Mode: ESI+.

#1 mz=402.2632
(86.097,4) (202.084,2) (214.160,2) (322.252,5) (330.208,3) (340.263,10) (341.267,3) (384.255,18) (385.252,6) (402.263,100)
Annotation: Mass differences fit H2O to 384.255. C24H36NO4+; most likely C24H35NO4 as [M+H]+. No structure assigned. A better scan would help confirm this. Confidence 0.70. Retention time: 3.9 min.
Chance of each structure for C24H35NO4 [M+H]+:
- Aspochalasin D, CC1=CC2C=C(C)C(C)C3C(CC(C)C)N=C(O)C23C(=O)C=CC(O)C(O)CC1, p=0.05
- Aspergillin PZ, CC1=CC2C3C(CC(=O)C24C(=O)NC(CC(C)C)C4C1C)C1OC3(C)CCC1O, p=0.03
- Aspochalasin M, CC1=CC2C=C(C)C(C)C3C(CC(C)C)NC(=O)C23C(=O)CCC(O)C(=O)CC1, p=0.03
- none of these, p=0.89

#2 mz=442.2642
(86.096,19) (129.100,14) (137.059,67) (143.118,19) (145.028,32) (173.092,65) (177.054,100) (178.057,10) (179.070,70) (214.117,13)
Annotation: Tentative composition C20H36N5O6+. A better scan would help confirm this. Confidence 0.64. Retention time: 3.4 min.

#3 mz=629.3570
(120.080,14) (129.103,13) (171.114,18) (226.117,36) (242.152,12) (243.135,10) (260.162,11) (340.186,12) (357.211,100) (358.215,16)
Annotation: Formula: undetermined. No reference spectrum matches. Retention time: 3.8 min.

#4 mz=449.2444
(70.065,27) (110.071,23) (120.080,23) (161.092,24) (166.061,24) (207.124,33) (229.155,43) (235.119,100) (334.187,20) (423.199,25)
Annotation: Reads as magnesium adduct ion (MgC17H37N4O8+). Confidence 0.81. Retention time: 4.0 min.

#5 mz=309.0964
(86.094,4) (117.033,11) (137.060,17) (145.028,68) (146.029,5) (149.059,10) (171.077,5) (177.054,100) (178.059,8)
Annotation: Mass differences fit C5H8O4 to 177.054. C15H17O7+; most likely C15H16O7 as [M+H]+. No structure assigned. Likely class: Cinnamic acids and derivatives. Confidence 0.87. Retention time: 3.5 min.

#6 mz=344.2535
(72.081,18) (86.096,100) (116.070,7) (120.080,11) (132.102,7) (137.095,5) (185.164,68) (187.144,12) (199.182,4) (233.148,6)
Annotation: Tentatively Val-Leu-Ile, CCC(C)C(NC(=O)C(CC(C)C)NC(=O)C(N)C(C)C)C(=O)O or a related isomer (C17H33N3O4, [M+H]+). Confidence 0.51. Retention time: 3.6 min.
Chance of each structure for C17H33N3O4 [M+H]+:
- Val-Ile-Ile, CCC(C)C(NC(=O)C(NC(=O)C(N)C(C)C)C(C)CC)C(=O)O, p=0.06
- Val-Ile-Leu, CCC(C)C(NC(=O)C(N)C(C)C)C(=O)NC(CC(C)C)C(=O)O, p=0.04
- Val-Leu-Ile, CCC(C)C(NC(=O)C(CC(C)C)NC(=O)C(N)C(C)C)C(=O)O, p=0.03
- none of these, p=0.87

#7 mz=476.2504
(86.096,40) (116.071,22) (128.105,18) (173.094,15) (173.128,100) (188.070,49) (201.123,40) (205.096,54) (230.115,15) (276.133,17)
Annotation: C23H34N5O6+; most likely C23H33N5O6 as [M+H]+. No structure assigned. A better scan would help confirm this. Confidence 0.90. Retention time: 3.6 min.
Chance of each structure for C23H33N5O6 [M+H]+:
- CC(C)CC(NC(=O)C(N)CO)C(=O)NC(C)C(=O)NC(Cc1c[nH]c2ccccc12)C(=O)O (in silico), p=0.07
- CCC(C)C(NC(=O)C(N)CO)C(=O)NC(C)C(=O)NC(Cc1c[nH]c2ccccc12)C(=O)O (in silico), p=0.03
- none of these, p=0.90

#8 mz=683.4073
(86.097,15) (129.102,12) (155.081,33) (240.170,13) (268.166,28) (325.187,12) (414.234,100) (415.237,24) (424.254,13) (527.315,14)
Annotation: C31H55N8O9+; most likely C31H54N8O9 as [M+H]+. No structure assigned. Likely class: Polypeptides. Confidence 0.84. Retention time: 4.0 min.

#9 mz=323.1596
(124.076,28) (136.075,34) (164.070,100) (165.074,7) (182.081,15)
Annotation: Peaks explained: 164.070 C9H10NO2+, 136.075 C8H10NO+, 124.076 C7H10NO+. Tentative composition C16H23N2O5+. Confidence 0.51. Retention time: 3.7 min.

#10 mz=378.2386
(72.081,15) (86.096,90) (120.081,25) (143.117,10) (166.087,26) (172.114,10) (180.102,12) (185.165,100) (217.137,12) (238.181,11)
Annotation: Tentatively Val-Ile-Phe, CCC(C)C(NC(=O)C(N)C(C)C)C(=O)NC(Cc1ccccc1)C(=O)O or a related isomer (C20H31N3O4, [M+H]+). Likely class: Polypeptides. A better scan would help confirm this. Confidence 0.52. Retention time: 3.8 min.
Chance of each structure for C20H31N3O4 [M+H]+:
- Val-Leu-Phe, CC(C)CC(NC(=O)C(N)C(C)C)C(=O)NC(Cc1ccccc1)C(=O)O, p=0.17
- Val-Ile-Phe, CCC(C)C(NC(=O)C(N)C(C)C)C(=O)NC(Cc1ccccc1)C(=O)O, p=0.07
- none of these, p=0.76

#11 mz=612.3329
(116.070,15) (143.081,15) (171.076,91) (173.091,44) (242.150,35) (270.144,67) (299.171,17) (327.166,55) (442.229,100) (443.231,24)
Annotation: Tentative composition C27H46N7O9+. Confidence 0.69. Retention time: 3.5 min.

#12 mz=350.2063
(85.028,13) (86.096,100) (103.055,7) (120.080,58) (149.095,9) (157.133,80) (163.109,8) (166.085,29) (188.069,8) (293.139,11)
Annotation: Tentatively Ile-Ala-Phe, CCC(C)C(N)C(=O)NC(C)C(=O)NC(Cc1ccccc1)C(=O)O or a related isomer (C18H27N3O4, [M+H]+). Confidence 0.70. Retention time: 3.8 min.
Chance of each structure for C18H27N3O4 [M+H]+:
- Ile-Ala-Phe, CCC(C)C(N)C(=O)NC(C)C(=O)NC(Cc1ccccc1)C(=O)O, p=0.70
- Leu-Ala-Phe, CC(C)CC(N)C(=O)NC(C)C(=O)NC(Cc1ccccc1)C(=O)O, p=0.06
- none of these, p=0.24

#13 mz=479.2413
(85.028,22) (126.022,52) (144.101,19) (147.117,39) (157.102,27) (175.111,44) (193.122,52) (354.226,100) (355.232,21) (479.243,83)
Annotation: Low-mass fragments fit 157.102 C12H13+. Formula: undetermined. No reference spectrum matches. Retention time: 3.9 min.

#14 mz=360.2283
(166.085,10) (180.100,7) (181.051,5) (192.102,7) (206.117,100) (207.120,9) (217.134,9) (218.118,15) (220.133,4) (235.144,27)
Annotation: Tentative composition C20H30N3O3+. Confidence 0.73. Retention time: 4.1 min.

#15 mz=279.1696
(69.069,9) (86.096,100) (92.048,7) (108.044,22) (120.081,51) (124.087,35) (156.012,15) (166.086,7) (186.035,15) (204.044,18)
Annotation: Assigned ions: 166.086 C9H12NO2+, 120.081 C8H10N+, 108.044 C6H6NO+, 92.048 C6H6N+, 86.096 C5H12N+, 69.069 C5H9+. Tentatively H-Ile-Phe, CCC(C)C(N)C(=O)NC(Cc1ccccc1)C(=O)O or a related isomer (C15H22N2O3, [M+H]+). Likely class: Carboxylic acids and derivatives. Confidence 0.56. Retention time: 3.5 min.
Chance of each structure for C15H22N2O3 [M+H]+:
- H-Ile-Phe, CCC(C)C(N)C(=O)NC(Cc1ccccc1)C(=O)O, p=0.27
- H-Leu-Phe-OH, CC(C)CC(N)C(=O)NC(Cc1ccccc1)C(=O)O, p=0.07
- none of these, p=0.66

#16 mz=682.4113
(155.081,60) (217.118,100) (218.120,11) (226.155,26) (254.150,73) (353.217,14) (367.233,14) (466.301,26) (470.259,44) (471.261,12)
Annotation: Fragments: 254.150 C12H20N3O3+, 226.155 C11H20N3O2+, 155.081 C7H11N2O2+. Tentative composition C32H56N7O9+. Confidence 0.58. Retention time: 3.7 min.

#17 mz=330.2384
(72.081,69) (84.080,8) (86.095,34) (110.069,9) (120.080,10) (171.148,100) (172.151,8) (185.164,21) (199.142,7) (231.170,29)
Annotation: C16H32N3O4+; most likely C16H31N3O4 as [M+H]+. No structure assigned. Confidence 0.95. Retention time: 3.5 min.
Chance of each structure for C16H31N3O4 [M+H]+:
- Val-Val-Leu, CC(C)CC(NC(=O)C(NC(=O)C(N)C(C)C)C(C)C)C(=O)O, p=0.29
- Val-Val-Ile, CCC(C)C(NC(=O)C(NC(=O)C(N)C(C)C)C(C)C)C(=O)O, p=0.18
- none of these, p=0.53

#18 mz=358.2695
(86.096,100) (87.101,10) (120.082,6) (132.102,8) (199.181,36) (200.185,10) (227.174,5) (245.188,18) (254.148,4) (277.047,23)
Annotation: C18H36N3O4+; most likely C18H35N3O4 as [M+H]+. No structure assigned. Confidence 0.95. Retention time: 3.9 min.
Chance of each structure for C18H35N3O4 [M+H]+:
- Leu-leu-leu, CC(C)CC(N)C(=O)NC(CC(C)C)C(=O)NC(CC(C)C)C(=O)O, p=0.15
- Ile-Ile-Ile, CCC(C)C(N)C(=O)NC(C(=O)NC(C(=O)O)C(C)CC)C(C)CC, p=0.04
- none of these, p=0.81

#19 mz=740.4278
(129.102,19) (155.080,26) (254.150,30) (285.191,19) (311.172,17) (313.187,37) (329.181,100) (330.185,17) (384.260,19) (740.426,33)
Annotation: Tentative composition C34H58N7O11+. Another ion of the same compound would help confirm this. Confidence 0.60. Retention time: 3.7 min.

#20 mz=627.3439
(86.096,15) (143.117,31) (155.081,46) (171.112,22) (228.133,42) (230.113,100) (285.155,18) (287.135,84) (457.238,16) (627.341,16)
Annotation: Low-mass fragments fit 86.096 C5H12N+. Formula: undetermined. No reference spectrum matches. Retention time: 3.5 min.

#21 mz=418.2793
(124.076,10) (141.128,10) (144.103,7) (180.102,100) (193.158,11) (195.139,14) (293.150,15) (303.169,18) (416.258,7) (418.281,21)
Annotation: C21H40NO7+; most likely C21H39NO7 as [M+H]+. No structure assigned. A better scan would help confirm this. Confidence 0.74. Retention time: 4.0 min.

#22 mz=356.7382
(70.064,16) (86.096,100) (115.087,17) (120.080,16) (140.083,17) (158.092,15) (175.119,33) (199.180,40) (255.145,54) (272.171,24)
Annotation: Low-mass fragments fit 115.087 C5H11N2O+, 86.096 C5H12N+, 70.064 C4H8N+. Formula: undetermined. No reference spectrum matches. Retention time: 3.5 min.

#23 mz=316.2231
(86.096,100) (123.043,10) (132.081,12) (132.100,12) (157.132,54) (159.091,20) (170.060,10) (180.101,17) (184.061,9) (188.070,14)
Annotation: C15H30N3O4+; most likely C15H29N3O4 as [M+H]+. No structure assigned. A better scan would help confirm this. Confidence 0.92. Retention time: 3.6 min.
Chance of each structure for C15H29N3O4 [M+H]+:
- Leu-Ala-Leu, CC(C)CC(N)C(=O)NC(C)C(=O)NC(CC(C)C)C(=O)O, p=0.12
- none of these, p=0.88

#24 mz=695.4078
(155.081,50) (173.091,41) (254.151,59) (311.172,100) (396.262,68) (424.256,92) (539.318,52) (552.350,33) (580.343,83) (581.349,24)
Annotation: Tentative composition C32H55N8O9+. Confidence 0.51. Retention time: 3.9 min.

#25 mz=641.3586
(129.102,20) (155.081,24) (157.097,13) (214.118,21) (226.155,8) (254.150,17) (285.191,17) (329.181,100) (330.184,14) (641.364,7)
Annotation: Tentatively CC(C)C(NC(=O)CN)C(=O)NCC(=O)NC(C(=O)N1CCCC1C(=O)NCC(=O)NC(C(=O)NCC(=O)O)C(C)C)C(C)C or a related isomer (C28H48N8O9, [M+H]+). Confidence 0.60. Retention time: 3.5 min.
Chance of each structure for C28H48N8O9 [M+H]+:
- CC(C)C(NC(=O)CN)C(=O)NCC(=O)NC(C(=O)N1CCCC1C(=O)NCC(=O)NC(C(=O)NCC(=O)O)C(C)C)C(C)C, p=0.60
- none of these, p=0.40

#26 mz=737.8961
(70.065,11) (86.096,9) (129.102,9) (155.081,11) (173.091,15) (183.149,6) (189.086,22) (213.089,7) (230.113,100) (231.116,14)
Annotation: Low-mass fragments fit 86.096 C5H12N+, 70.065 C4H8N+. Formula: undetermined. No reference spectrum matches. Retention time: 3.9 min.

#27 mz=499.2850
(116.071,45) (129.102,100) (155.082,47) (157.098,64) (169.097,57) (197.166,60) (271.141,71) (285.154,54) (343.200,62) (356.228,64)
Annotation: C22H39N6O7+; most likely C22H38N6O7 as [M+H]+. No structure assigned. Likely class: Polypeptides. A better scan would help confirm this. Confidence 0.87. Retention time: 3.5 min.

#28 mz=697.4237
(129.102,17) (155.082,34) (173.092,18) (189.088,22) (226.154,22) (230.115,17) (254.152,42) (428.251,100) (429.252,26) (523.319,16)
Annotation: Tentative composition C32H57N8O9+. Confidence 0.65. Retention time: 4.0 min.

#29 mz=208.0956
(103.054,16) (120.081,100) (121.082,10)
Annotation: [M+H]+ of C11H13NO3, probably N-acetylphenylalanine, CC(=O)NC(Cc1ccccc1)C(=O)O. Confidence 0.90. Retention time: 3.7 min.
Chance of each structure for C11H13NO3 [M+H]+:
- N-acetylphenylalanine, CC(=O)NC(Cc1ccccc1)C(=O)O, p=0.90
- none of these, p=0.10

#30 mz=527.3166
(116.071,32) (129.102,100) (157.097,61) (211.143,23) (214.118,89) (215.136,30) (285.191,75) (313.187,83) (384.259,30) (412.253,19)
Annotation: C24H43N6O7+; most likely C24H42N6O7 as [M+H]+. No structure assigned. Likely class: Polypeptides. Confidence 0.88. Retention time: 3.6 min.
Chance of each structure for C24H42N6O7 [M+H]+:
- CC(C)C(NC(=O)CN)C(=O)NCC(=O)NC(C(=O)NC(C(=O)N1CCCC1C(=O)O)C(C)C)C(C)C (in silico), p=0.15
- none of these, p=0.85

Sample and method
Organism: Acinonyx jubatus
Instrument: maXis
Preparation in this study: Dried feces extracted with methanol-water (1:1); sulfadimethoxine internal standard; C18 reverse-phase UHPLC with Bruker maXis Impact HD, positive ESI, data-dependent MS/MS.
Health: unhealthy
Material: feces
Method: C18 positive ESI maXis
Treatment: original diet (Special Beef)
Project: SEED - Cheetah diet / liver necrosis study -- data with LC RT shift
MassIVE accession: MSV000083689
